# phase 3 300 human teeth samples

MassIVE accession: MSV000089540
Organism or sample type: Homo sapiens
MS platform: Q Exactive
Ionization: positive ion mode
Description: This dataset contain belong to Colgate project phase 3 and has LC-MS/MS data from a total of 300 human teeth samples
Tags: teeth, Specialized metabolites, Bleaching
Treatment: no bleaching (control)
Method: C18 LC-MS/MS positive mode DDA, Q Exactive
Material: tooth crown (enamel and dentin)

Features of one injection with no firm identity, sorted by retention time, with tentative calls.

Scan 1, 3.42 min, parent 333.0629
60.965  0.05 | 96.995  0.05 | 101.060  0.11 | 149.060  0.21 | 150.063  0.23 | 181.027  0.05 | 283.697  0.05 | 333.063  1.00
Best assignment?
Likely Sulfadimethoxine, COc1cc(NS(=O)(=O)c2ccc(N)cc2)nc(OC)n1 (C12H14N4O4S, [M+Na]+). Likely class: Benzene and substituted derivatives. This ion alone may not settle the call.
Peak formulas, by exact mass: 333.063: C12H14N4NaO4S+ (precursor); 181.027: C10H6NaO2+; 150.063: C5H9N3NaO+; 149.060: C9H9O2+; 101.060: C5H9O2+; 96.995: CH5O3S+

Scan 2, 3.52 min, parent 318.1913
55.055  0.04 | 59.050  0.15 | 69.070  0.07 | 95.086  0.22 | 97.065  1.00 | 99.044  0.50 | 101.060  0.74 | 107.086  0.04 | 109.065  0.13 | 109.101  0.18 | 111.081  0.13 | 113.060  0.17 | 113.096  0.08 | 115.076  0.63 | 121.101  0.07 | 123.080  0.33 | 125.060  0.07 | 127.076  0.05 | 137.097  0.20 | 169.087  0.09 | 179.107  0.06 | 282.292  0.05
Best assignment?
C15H28NO6+; most likely C15H24O6 as [M+NH4]+. No structure assigned.
Peak formulas, by exact mass: 169.087: C9H13O3+; 137.097: C9H13O+; 127.076: C7H11O2+; 125.060: C7H9O2+; 123.080: C8H11O+; 121.101: C9H13+; 115.076: C6H11O2+; 113.096: C7H13O+; 113.060: C6H9O2+; 111.081: C7H11O+; 109.101: C8H13+; 109.065: C7H9O+; 107.086: C8H11+; 101.060: C5H9O2+; 99.044: C5H7O2+; 97.065: C6H9O+; 95.086: C7H11+; 69.070: C5H9+; 59.050: C3H7O+; 55.055: C4H7+
Candidates for C15H24O6 [M+NH4]+, with the chance of each: CC=COC1C(C2COC(C)(C)O2)OC2OC(C)(C)OC21 (11%); other (89%)

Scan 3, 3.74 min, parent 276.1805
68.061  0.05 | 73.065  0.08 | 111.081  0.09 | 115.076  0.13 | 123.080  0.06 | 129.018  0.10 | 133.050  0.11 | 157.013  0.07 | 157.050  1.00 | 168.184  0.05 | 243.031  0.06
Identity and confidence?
Best ion formula, uncertain: C13H26NO5+. Much of the strong signal is not assigned to this ion.

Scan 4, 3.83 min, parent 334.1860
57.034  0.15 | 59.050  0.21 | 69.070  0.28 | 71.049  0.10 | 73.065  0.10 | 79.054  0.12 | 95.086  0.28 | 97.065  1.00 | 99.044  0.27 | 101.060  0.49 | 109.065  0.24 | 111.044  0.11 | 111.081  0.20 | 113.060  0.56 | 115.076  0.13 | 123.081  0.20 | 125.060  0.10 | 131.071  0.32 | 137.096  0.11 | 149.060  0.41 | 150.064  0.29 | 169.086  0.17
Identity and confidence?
C15H28NO7+; most likely C15H24O7 as [M+NH4]+. No structure assigned.
Peak formulas, by exact mass: 169.086: C9H13O3+; 149.060: C9H9O2+; 137.096: C9H13O+; 131.071: C6H11O3+; 125.060: C7H9O2+; 123.081: C8H11O+; 115.076: C6H11O2+; 113.060: C6H9O2+; 111.081: C7H11O+; 111.044: C6H7O2+; 109.065: C7H9O+; 101.060: C5H9O2+; 99.044: C5H7O2+; 97.065: C6H9O+; 95.086: C7H11+; 79.054: C6H7+; 73.065: C4H9O+; 71.049: C4H7O+; 69.070: C5H9+; 59.050: C3H7O+; 57.034: C3H5O+
Candidates for C15H24O7 [M+NH4]+, with the chance of each: CC1(C)OCC(C2OC(C)(C)OC2C2OC(C)(C)OC2=O)O1 (11%); other (89%)

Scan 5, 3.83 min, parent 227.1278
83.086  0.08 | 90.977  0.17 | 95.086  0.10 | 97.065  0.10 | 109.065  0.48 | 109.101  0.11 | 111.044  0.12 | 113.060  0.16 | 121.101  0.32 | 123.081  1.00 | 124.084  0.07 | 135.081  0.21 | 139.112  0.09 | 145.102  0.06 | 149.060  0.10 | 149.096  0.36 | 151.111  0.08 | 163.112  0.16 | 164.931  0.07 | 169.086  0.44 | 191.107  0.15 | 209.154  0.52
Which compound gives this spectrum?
C12H19O4+; most likely C12H18O4 as [M+H]+. No structure assigned.
Peak formulas, by exact mass: 191.107: C12H15O2+ (2 H2O lost); 169.086: C9H13O3+ (C3H6O lost); 163.112: C11H15O+ (CH2O2 + H2O lost); 151.111: C10H15O+ (C2H4O3 lost); 149.096: C10H13O+ (C2H6O3 lost); 149.060: C9H9O2+ (C3H10O2 lost); 145.102: C11H13+ (CH6O4 lost); 139.112: C9H15O+ (C3H4O3 lost); 135.081: C9H11O+ (C3H8O3 lost); 123.081: C8H11O+; 121.101: C9H13+; 113.060: C6H9O2+; 111.044: C6H7O2+; 109.101: C8H13+; 109.065: C7H9O+; 97.065: C6H9O+; 95.086: C7H11+; 83.086: C6H11+

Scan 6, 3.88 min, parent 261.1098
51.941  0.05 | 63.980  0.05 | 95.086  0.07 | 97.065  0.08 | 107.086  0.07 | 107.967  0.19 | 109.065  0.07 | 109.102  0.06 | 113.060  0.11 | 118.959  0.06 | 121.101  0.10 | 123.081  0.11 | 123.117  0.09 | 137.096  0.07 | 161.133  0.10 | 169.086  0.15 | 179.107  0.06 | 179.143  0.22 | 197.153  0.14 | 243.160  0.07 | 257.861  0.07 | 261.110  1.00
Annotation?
C13H18NaO4+; most likely C13H18O4 as [M+Na]+. No structure assigned. This scan alone may not settle the call.
Peak formulas, by exact mass: 261.110: C13H18NaO4+ (precursor); 179.107: C11H15O2+ (C2H3NaO2 lost); 169.086: C9H13O3+ (C4H5NaO lost); 137.096: C9H13O+; 123.117: C9H15+; 123.081: C8H11O+; 121.101: C9H13+; 113.060: C6H9O2+; 109.102: C8H13+; 109.065: C7H9O+; 107.086: C8H11+; 97.065: C6H9O+; 95.086: C7H11+

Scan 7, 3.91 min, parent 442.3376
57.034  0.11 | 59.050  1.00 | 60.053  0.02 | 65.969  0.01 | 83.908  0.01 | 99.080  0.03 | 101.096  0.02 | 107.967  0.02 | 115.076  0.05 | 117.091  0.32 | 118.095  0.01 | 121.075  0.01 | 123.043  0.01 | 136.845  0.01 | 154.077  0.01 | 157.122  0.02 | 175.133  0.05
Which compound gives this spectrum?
Likely PPG (7), CC(O)COC(C)COC(C)COC(C)COC(C)COC(C)COC(C)CO (C21H44O8, [M+NH4]+). Likely class: Organooxygen compounds.
Peak formulas, by exact mass: 175.133: C9H19O3+; 117.091: C6H13O2+; 115.076: C6H11O2+; 59.050: C3H7O+; 57.034: C3H5O+
Candidates for C21H44O8 [M+NH4]+, with the chance of each: PPG (7), CC(O)COC(C)COC(C)COC(C)COC(C)COC(C)COC(C)CO (85%); CC(O)COCC(C)OCC(C)OCC(C)OCC(C)OCC(C)OCC(C)O (3%); other (12%)

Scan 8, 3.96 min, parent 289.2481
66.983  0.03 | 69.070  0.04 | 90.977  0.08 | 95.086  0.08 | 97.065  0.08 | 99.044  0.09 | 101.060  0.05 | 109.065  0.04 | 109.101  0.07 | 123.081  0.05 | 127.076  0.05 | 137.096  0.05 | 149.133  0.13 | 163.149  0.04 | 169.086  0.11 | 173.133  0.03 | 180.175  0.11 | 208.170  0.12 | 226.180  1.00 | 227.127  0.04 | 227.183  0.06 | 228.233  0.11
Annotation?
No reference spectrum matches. Formula candidates: C15H33N2O3+ (82% of fragment height).
